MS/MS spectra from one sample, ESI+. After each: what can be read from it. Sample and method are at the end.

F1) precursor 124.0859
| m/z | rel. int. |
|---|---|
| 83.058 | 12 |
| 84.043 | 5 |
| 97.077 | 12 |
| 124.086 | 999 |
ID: Ion formula C6H10N3+; adduct and structure open. This scan alone may not settle the call. Observed at 13.7 min.

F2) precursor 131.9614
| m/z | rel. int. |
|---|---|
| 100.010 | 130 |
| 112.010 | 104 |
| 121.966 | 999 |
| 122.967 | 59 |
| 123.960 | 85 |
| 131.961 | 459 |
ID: Likely inorganic or metal-containing ion. Confidence 0.80. Observed at 13.5 min.

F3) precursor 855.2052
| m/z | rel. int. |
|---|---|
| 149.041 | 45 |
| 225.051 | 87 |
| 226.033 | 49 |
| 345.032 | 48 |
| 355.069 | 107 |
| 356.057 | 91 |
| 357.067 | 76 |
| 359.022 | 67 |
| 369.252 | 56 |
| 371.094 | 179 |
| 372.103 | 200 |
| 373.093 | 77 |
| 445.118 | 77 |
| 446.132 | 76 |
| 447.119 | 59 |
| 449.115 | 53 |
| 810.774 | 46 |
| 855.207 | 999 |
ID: Best ion formula, uncertain: C42H40NaO18+. This scan alone may not settle the call. Confidence 0.76. Observed at 13.4 min.
Fragment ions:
  225.051: C12H10NaO3+
  855.207: C42H40NaO18+ (precursor)

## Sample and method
Organism or sample type: Citrus sinensis
MS platform: maXis 4G
Sample metadata: extract: ethanol; material: leaf; strain: Valencia orange
Project: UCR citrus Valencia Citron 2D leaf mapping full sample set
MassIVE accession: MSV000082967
